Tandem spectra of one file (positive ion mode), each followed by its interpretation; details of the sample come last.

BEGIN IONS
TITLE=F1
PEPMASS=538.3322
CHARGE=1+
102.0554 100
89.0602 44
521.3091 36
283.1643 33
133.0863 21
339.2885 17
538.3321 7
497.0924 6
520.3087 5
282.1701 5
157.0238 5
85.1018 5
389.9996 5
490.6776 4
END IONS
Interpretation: By mass alone: 133.0863 C6H13O3+, 102.0554 C4H8NO2+, 89.0602 C4H9O2+. Commonly read as 133.0863 (polyethylene glycol unit), 89.0602 (polyethylene glycol unit), though other structures fit. Observed at 3.7 min.

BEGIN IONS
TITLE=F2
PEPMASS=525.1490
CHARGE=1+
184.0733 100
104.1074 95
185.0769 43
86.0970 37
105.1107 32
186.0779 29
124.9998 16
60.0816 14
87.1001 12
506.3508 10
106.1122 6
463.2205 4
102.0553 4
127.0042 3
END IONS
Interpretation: By mass alone: 104.1074 C5H14NO+, 86.0970 C5H12N+. Commonly read as 104.1074 (choline), though other structures fit. Observed at 4.2 min.

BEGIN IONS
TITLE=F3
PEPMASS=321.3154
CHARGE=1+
321.3145 100 C22H41O+ (precursor)
83.0862 35 C6H11+
69.0706 34 C5H9+
97.1017 33 C7H13+
95.0861 27 C7H11+
81.0704 23 C6H9+
109.1015 18 C8H13+
92.0244 16
67.0549 14 C5H7+
149.0228 13
303.3039 13
111.1172 13 C8H15+
92.0184 8
121.1016 8 C9H13+
END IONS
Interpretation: C22H41O+; most likely C22H42O2 as [M+H-H2O]+. No structure assigned. Class: Fatty Acyls. Observed at 8.6 min.

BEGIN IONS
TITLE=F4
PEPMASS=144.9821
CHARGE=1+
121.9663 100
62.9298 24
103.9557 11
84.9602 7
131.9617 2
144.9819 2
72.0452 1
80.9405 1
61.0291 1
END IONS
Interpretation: Reads as inorganic or metal-containing ion. Observed at 14.0 min.

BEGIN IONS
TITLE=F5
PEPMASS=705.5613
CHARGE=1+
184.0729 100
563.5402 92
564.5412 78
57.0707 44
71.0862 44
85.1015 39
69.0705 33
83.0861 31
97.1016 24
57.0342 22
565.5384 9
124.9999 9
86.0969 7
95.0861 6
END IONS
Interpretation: By mass alone: 97.1016 C7H13+, 95.0861 C7H11+, 86.0969 C5H12N+, 85.1015 C6H13+, 83.0861 C6H11+, 71.0862 C5H11+, 69.0705 C5H9+. Observed at 15.3 min.

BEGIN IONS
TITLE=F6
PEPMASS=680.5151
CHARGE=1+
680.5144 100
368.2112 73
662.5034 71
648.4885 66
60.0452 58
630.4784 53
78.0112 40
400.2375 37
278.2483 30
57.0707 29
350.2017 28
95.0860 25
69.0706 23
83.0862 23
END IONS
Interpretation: By mass alone: 95.0860 C7H11+, 83.0862 C6H11+, 69.0706 C5H9+. Observed at 15.7 min.

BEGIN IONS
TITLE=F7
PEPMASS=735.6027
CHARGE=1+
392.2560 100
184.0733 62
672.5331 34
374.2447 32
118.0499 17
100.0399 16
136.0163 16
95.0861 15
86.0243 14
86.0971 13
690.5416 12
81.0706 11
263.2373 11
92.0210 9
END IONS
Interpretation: By mass alone: 118.0499 C4H8NO3+, 100.0399 C4H6NO2+, 95.0861 C7H11+, 86.0971 C5H12N+, 86.0243 C3H4NO2+, 81.0706 C6H9+. Candidate ion formulas, none certain: C40H84N2O7P+ (score 0.10, explains 85%). Observed at 15.8 min.

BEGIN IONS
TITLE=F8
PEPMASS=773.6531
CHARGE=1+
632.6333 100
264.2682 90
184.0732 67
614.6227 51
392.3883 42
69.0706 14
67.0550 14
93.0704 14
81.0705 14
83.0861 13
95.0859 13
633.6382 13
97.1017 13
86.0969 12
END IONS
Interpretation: Ion formula C44H90N2O6P+; adduct and structure open. Observed at 16.5 min.

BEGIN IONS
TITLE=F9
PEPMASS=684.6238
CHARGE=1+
684.6254 100 C43H83NNaO3+ (precursor)
92.0204 19
95.0861 18 C7H11+
649.5916 16
81.0704 10 C6H9+
60.0815 8 C3H10N+
359.0284 7
60.0452 5 C2H6NO+
71.0862 5 C5H11+
69.0706 5 C5H9+
107.0857 5 C8H11+
429.0874 4
67.0549 4 C5H7+
83.0861 4 C6H11+
END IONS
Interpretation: Tentative composition C43H83NNaO3+. This ion alone may not settle the call. Observed at 16.9 min.

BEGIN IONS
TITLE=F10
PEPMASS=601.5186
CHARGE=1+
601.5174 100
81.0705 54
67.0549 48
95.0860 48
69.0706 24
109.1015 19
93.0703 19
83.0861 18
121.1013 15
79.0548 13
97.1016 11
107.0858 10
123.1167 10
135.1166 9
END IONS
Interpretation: Candidate ion formulas, none certain: C39H69O4+ (score 0.89, explains 87%). Top candidate: [M+H]+ of C39H68O4. If C39H69O4+: assigned ions: 135.1166 C10H15+, 123.1167 C9H15+, 121.1013 C9H13+, 109.1015 C8H13+, 107.0858 C8H11+, 97.1016 C7H13+, 95.0860 C7H11+, 93.0703 C7H9+, 83.0861 C6H11+, 81.0705 C6H9+, 79.0548 C6H7+, 69.0706 C5H9+, 67.0549 C5H7+. Observed at 18.3 min.

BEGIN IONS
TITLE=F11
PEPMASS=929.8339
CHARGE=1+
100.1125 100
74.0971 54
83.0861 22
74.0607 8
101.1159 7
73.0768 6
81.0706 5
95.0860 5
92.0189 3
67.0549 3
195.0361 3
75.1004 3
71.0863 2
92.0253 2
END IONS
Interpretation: Tentative composition C59H110NO6+. The selected precursor is its M+1 isotope peak. Observed at 18.3 min.

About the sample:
Organism: Homo sapiens
MS platform: Q-Exactive MS
Study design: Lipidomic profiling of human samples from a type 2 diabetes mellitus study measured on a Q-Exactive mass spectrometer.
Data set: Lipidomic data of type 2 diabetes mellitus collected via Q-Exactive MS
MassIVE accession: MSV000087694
